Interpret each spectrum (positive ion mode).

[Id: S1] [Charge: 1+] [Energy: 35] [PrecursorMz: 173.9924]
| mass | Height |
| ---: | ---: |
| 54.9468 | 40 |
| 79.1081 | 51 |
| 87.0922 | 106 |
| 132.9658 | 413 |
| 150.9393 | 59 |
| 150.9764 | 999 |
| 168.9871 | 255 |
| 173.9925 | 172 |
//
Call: Reads as inorganic or metal-containing ion. (p = 0.80). Eluted at 1078 s.

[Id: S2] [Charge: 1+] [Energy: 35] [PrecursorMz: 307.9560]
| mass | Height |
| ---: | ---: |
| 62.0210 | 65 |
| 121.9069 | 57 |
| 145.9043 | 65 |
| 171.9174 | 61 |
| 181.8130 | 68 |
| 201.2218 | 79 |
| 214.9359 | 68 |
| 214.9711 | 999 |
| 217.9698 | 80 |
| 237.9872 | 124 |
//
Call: Reads as inorganic or metal-containing ion. (p = 0.80). Eluted at 1079 s.

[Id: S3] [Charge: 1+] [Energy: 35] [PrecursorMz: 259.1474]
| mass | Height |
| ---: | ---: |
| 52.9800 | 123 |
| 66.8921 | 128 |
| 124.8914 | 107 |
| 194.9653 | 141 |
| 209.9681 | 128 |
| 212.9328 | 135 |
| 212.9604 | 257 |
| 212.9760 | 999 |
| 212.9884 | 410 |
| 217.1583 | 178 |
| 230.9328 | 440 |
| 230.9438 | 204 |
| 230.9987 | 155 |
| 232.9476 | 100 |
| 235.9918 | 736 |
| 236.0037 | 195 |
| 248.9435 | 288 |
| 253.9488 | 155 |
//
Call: Reads as inorganic or metal-containing ion. This scan alone may not settle the call. (p = 0.78). Eluted at 1080 s.

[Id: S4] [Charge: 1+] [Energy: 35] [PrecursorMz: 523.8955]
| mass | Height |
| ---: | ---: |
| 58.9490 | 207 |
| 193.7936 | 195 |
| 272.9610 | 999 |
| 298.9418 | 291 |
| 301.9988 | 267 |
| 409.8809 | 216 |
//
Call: Reads as inorganic or metal-containing ion. (p = 0.65). Eluted at 1082 s.

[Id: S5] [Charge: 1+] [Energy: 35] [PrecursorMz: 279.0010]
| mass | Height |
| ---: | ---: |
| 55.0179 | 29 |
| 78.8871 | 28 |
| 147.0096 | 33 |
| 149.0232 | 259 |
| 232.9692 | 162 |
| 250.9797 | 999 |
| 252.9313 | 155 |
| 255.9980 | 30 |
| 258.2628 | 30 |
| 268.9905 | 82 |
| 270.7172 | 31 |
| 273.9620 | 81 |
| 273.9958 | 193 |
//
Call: Reads as inorganic or metal-containing ion. (p = 0.80). Eluted at 1083 s.

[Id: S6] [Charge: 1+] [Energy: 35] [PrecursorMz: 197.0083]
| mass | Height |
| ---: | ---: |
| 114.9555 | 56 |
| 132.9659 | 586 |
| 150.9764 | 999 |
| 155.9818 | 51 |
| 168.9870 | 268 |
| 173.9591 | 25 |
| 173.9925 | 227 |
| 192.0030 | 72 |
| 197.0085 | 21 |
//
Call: Reads as inorganic or metal-containing ion. (p = 0.80). Eluted at 1083 s.

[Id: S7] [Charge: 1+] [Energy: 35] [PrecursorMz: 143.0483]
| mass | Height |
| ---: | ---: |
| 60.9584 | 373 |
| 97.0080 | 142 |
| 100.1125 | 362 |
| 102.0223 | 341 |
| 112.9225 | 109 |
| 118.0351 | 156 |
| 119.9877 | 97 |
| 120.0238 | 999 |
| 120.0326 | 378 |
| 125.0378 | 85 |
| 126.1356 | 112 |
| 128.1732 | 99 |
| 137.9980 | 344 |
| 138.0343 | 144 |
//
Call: Mass differences fit C2H6O to 97.0080. Formula: undetermined. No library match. Eluted at 1083 s.

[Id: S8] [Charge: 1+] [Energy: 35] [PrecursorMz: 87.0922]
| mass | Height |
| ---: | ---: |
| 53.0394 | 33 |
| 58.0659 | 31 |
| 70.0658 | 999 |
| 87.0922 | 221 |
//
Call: Mass differences fit NH3 to 70.0658. C4H11N2+; most likely C4H10N2 as [M+H]+. No structure assigned. (p = 0.85). Eluted at 1085 s.
Possible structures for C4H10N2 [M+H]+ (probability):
  2-methylprop-1-ene-1,1-diamine, CC(C)=C(N)N: 0.11
  1-imino-2-methylpropan-2-amine, CC(C)(N)C=N: 0.04
  but-3-ene-1,1-diamine, C=CCC(N)N: 0.04
  2-(methylideneamino)propan-2-amine, C=NC(C)(C)N: 0.04
  pyrrolidin-3-amine, NC1CCNC1: 0.03
  not listed: 0.74

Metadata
Instrument: Q Exactive
Method: HILIC positive mode DDA
Run type: pooled QC
Sample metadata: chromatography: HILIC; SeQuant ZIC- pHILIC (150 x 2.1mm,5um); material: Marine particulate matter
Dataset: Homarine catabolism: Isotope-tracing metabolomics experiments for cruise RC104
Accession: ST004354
